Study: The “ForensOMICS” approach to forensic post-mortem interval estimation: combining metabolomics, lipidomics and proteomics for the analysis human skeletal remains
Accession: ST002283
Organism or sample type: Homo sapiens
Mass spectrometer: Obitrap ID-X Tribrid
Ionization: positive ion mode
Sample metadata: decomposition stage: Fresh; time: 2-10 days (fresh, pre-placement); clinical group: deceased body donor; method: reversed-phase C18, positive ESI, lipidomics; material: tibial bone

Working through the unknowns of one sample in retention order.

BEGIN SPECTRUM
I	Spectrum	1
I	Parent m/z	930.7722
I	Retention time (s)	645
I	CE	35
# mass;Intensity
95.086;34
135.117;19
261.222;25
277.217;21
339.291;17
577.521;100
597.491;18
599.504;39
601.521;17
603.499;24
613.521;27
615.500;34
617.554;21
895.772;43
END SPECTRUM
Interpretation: Best ion formula, uncertain: C55H105NNaO8+. Another ion of the same compound would help confirm this. The spectrum may be mixed.
Peak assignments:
  95.086 = C7H11+
  135.117 = C10H15+
  261.222 = C18H29O+
  277.217 = C18H29O2+
  339.291 = C21H39O3+
  577.521 = C37H69O4+
  601.521 = C39H69O4+

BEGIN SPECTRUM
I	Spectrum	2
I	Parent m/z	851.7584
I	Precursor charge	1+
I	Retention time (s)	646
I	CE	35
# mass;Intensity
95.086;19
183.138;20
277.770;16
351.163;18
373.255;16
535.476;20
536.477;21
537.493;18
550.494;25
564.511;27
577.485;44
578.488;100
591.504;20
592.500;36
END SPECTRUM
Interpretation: Best ion formula, uncertain: C52H100NO7+. What was isolated is the M+1 isotope of that ion.

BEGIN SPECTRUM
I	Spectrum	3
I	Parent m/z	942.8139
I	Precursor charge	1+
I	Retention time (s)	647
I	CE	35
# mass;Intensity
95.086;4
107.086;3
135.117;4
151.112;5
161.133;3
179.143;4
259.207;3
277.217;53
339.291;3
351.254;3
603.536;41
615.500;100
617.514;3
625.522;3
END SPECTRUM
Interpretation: Best ion formula, uncertain: C59H108NO7+.
Peak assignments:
  135.117 = C10H15+
  151.112 = C10H15O+
  179.143 = C12H19O+
  277.217 = C18H29O2+
  603.536 = C39H71O4+
  615.500 = C39H67O5+

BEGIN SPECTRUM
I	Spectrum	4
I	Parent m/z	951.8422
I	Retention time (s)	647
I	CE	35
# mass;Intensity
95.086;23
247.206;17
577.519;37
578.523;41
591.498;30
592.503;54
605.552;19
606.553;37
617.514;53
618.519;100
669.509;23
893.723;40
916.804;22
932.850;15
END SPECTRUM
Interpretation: Neutral losses: H2O + NH3 to 916.804. Small ions: 95.086 C7H11+.

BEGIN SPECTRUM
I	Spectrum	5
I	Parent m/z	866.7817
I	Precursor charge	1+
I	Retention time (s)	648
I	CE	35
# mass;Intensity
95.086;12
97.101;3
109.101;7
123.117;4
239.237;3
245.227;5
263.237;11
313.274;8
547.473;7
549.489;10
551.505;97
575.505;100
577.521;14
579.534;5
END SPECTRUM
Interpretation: Ion formula C53H104NO7+; adduct and structure open.
Peak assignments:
  95.086 = C7H11+
  109.101 = C8H13+
  123.117 = C9H15+
  245.227 = C18H29+
  263.237 = C18H31O+
  313.274 = C19H37O3+
  549.489 = C35H65O4+
  551.505 = C35H67O4+
  577.521 = C37H69O4+
  579.534 = C37H71O4+

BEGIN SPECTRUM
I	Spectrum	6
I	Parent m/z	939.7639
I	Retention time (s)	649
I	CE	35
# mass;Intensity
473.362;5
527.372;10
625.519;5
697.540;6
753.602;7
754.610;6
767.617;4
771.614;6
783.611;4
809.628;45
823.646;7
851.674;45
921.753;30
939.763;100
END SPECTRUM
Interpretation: Ion C57H104NaO8+, likely [M+Na]+ of C57H104O8; structure open. This scan alone may not settle the call.
Peak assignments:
  527.372 = C31H52NaO5+
  697.540 = C42H74NaO6+
  753.602 = C46H82NaO6+
  754.610 = C46H83NaO6+•
  767.617 = C47H84NaO6+
  783.611 = C47H84NaO7+
  809.628 = C49H86NaO7+
  823.646 = C50H88NaO7+
  851.674 = C52H92NaO7+
  921.753 = C57H102NaO7+
  939.763 = precursor

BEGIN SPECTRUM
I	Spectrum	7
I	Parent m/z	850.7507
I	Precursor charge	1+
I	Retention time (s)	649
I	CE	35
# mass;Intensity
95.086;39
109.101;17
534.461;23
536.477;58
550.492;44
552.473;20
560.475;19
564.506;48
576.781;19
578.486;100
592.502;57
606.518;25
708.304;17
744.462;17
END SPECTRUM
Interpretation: Best ion formula, uncertain: C52H100NO7+. This scan alone may not settle the call.

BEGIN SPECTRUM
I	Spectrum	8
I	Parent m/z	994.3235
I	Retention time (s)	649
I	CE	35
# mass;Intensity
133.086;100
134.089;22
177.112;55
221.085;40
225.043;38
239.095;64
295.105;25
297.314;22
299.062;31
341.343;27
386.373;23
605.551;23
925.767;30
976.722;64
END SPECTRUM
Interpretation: Not annotated.

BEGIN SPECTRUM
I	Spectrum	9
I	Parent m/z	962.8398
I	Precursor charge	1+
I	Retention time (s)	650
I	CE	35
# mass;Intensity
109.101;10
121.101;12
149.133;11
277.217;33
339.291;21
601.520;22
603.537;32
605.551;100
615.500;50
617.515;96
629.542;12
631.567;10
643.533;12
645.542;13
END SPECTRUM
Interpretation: Best ion formula, uncertain: C59H112NO8+.
Peak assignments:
  109.101 = C8H13+
  121.101 = C9H13+
  149.133 = C11H17+
  277.217 = C18H29O2+
  339.291 = C21H39O3+
  601.520 = C39H69O4+
  603.537 = C39H71O4+
  605.551 = C39H73O4+
  617.515 = C39H69O5+
  631.567 = C41H75O4+

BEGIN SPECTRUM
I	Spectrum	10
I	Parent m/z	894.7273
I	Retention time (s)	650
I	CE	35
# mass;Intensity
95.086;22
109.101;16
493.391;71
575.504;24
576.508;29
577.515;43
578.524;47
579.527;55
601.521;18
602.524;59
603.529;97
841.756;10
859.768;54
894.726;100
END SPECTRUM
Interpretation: Small ions: 109.101 C8H13+, 95.086 C7H11+. The spectrum may be mixed.

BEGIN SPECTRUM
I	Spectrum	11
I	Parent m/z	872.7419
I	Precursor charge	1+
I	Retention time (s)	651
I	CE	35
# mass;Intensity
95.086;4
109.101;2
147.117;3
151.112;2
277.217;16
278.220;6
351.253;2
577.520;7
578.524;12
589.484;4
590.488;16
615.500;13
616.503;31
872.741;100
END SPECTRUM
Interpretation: Best ion formula, uncertain: C55H99O7+. What was isolated is the M+1 isotope of that ion.

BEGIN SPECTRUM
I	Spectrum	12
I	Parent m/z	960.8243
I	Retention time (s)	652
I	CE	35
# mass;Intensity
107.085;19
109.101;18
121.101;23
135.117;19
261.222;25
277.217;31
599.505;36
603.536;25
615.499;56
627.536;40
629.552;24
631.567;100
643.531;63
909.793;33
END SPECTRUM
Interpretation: Best ion formula, uncertain: C59H110NO8+.
Peak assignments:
  107.085 = C8H11+
  109.101 = C8H13+
  121.101 = C9H13+
  135.117 = C10H15+
  261.222 = C18H29O+
  277.217 = C18H29O2+
  599.505 = C39H67O4+
  603.536 = C39H71O4+
  615.499 = C39H67O5+
  627.536 = C41H71O4+
  629.552 = C41H73O4+
  631.567 = C41H75O4+
  643.531 = C41H71O5+

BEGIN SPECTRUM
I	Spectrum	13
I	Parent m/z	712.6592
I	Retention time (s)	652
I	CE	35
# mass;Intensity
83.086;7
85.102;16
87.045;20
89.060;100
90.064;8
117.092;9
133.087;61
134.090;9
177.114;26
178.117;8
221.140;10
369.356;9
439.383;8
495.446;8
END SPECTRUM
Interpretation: Small ions: 89.060 C4H9O2+, 87.045 C4H7O2+, 85.102 C6H13+, 83.086 C6H11+.

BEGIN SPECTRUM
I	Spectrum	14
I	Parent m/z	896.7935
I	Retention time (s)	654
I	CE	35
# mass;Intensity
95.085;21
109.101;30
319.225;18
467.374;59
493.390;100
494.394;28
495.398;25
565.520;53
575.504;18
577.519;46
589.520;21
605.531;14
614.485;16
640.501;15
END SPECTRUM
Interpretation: Small ions: 109.101 C8H13+, 95.085 C7H11+.

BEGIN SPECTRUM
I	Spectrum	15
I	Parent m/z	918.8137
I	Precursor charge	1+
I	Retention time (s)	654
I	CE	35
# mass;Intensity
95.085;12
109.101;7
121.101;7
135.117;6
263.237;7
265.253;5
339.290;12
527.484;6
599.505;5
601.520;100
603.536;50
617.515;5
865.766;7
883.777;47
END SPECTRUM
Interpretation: Ion C57H108NO7+, likely [M+NH4]+ of C57H104O7; structure open.
Peak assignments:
  95.085 = C7H11+
  109.101 = C8H13+
  121.101 = C9H13+
  135.117 = C10H15+
  263.237 = C18H31O+
  265.253 = C18H33O+
  339.290 = C21H39O3+
  527.484 = C36H63O2+
  601.520 = C39H69O4+
  603.536 = C39H71O4+
  617.515 = C39H69O5+
  865.766 = C57H101O5+
  883.777 = C57H103O6+

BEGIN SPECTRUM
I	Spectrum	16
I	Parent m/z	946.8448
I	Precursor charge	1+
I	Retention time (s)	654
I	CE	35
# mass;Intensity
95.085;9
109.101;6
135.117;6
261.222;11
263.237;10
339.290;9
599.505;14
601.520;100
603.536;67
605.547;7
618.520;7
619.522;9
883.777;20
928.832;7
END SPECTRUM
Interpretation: Ion C59H112NO7+, likely [M+NH4]+ of C59H108O7; structure open.
Peak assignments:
  95.085 = C7H11+
  109.101 = C8H13+
  135.117 = C10H15+
  261.222 = C18H29O+
  263.237 = C18H31O+
  339.290 = C21H39O3+
  601.520 = C39H69O4+
  603.536 = C39H71O4+
  883.777 = C57H103O6+
  928.832 = C59H110NO6+

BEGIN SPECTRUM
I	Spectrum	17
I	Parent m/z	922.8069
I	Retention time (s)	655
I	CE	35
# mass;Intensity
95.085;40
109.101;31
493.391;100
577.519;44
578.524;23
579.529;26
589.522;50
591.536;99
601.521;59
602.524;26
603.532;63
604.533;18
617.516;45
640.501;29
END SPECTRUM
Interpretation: Small ions: 109.101 C8H13+, 95.085 C7H11+. The spectrum may be mixed.

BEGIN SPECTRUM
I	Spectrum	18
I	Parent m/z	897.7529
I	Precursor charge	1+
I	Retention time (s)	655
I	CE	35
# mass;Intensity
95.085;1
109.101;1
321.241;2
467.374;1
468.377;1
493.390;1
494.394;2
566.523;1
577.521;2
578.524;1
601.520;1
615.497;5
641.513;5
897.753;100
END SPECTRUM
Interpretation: Best ion formula, uncertain: C55H102NaO7+.
Peak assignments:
  95.085 = C7H11+
  109.101 = C8H13+
  321.241 = C18H34NaO3+
  467.374 = C28H51O5+
  468.377 = C35H48+•
  493.390 = C30H53O5+
  577.521 = C37H69O4+
  641.513 = C39H70NaO5+
  897.753 = precursor

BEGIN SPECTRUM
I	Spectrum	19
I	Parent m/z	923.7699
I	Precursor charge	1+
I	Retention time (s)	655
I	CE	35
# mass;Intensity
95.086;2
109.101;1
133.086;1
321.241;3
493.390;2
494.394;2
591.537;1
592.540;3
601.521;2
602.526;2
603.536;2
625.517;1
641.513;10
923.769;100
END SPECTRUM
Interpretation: Best ion formula, uncertain: C57H104NaO7+.
Peak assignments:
  95.086 = C7H11+
  109.101 = C8H13+
  321.241 = C18H34NaO3+
  493.390 = C30H53O5+
  591.537 = C38H71O4+
  601.521 = C39H69O4+
  603.536 = C39H71O4+
  923.769 = precursor

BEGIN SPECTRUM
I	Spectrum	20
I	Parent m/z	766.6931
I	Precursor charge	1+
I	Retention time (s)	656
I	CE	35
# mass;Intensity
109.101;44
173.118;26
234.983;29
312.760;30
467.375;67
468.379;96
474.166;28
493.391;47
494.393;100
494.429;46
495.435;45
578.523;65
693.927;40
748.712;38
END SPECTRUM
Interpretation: Best ion formula, uncertain: C47H92NO6+. This scan alone may not settle the call.

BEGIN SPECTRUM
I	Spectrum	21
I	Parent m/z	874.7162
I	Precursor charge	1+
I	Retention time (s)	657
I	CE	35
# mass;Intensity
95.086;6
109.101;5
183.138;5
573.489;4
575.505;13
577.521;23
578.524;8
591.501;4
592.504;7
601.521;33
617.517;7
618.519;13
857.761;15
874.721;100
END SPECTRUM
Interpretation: Small ions: 109.101 C8H13+, 95.086 C7H11+. The spectrum may be mixed.

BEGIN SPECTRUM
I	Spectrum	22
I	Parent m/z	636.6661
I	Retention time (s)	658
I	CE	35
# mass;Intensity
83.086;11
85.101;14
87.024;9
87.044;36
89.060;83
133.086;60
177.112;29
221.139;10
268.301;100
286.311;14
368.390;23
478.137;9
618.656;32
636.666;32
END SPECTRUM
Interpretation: Ion C42H86NO2+, likely [M+H]+ of C42H85NO2; structure open. The spectrum may be mixed.
Structure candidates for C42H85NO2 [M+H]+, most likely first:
  N-[(2S,3R)-3-hydroxyoctadecan-2-yl]tetracosanamide, CCCCCCCCCCCCCCCCCCCCCCCC(=O)NC(C)C(O)CCCCCCCCCCCCCCC 30%
  N-(1-hydroxyoctadecan-2-yl)tetracosanamide, CCCCCCCCCCCCCCCCCCCCCCCC(=O)NC(CO)CCCCCCCCCCCCCCCC 5%
  something else 65%
Peak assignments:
  83.086 = C6H11+
  85.101 = C6H13+
  87.044 = C4H7O2+
  268.301 = C18H38N+
  286.311 = C18H40NO+
  368.390 = C24H50NO+
  618.656 = C42H84NO+
  636.666 = precursor

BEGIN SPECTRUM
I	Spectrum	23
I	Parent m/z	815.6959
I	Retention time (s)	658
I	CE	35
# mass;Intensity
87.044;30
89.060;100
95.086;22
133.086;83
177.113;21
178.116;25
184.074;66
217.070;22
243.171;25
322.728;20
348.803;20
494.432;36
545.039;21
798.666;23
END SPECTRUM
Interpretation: Neutral losses: NH3 to 798.666. Small ions: 95.086 C7H11+, 89.060 C4H9O2+, 87.044 C4H7O2+.

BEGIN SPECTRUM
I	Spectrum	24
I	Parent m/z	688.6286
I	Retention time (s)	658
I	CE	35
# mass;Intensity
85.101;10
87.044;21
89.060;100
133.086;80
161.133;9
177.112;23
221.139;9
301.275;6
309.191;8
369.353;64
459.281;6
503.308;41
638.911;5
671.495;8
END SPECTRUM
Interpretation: Small ions: 161.133 C12H17+, 89.060 C4H9O2+, 87.044 C4H7O2+, 85.101 C6H13+.

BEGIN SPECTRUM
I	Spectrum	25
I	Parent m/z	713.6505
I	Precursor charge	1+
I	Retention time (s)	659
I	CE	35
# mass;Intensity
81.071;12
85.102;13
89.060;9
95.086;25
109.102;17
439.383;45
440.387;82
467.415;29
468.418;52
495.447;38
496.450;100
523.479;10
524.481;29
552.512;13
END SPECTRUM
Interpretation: Best ion formula, uncertain: C43H86NO6+.

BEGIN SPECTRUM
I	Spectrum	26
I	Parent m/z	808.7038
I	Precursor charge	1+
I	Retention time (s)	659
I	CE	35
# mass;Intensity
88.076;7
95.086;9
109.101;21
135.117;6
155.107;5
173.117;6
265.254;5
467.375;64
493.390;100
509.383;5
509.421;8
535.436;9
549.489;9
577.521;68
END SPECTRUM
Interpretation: Best ion formula, uncertain: C49H94NO7+.
Peak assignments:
  95.086 = C7H11+
  109.101 = C8H13+
  135.117 = C10H15+
  155.107 = C9H15O2+
  173.117 = C9H17O3+
  265.254 = C18H33O+
  467.375 = C28H51O5+
  493.390 = C30H53O5+
  509.383 = C30H53O6+
  509.421 = C31H57O5+
  535.436 = C33H59O5+
  549.489 = C35H65O4+
  577.521 = C37H69O4+

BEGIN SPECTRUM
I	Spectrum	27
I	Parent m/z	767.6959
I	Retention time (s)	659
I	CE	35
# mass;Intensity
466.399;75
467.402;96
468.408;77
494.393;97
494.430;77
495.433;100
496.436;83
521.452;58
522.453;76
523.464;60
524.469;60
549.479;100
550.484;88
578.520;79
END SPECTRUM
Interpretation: Best ion formula, uncertain: C47H92NO6+. What was isolated is the M+1 isotope of that ion.

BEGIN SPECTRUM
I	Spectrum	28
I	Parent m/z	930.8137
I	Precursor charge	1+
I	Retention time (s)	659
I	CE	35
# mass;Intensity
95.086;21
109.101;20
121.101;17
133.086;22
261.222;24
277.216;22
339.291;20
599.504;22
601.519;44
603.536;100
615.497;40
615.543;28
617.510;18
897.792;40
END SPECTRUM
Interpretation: Best ion formula, uncertain: C58H108NO7+.
Peak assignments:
  95.086 = C7H11+
  109.101 = C8H13+
  121.101 = C9H13+
  261.222 = C18H29O+
  277.216 = C18H29O2+
  339.291 = C24H37N+•
  599.504 = C39H67O4+
  601.519 = C39H69O4+
  603.536 = C39H71O4+
  615.497 = C39H67O5+

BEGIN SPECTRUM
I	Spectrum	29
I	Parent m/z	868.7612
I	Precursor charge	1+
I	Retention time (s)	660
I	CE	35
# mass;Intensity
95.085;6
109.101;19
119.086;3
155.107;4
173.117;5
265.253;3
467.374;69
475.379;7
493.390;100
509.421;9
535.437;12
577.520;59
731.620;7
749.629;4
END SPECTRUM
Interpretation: Small ions: 109.101 C8H13+, 95.085 C7H11+.
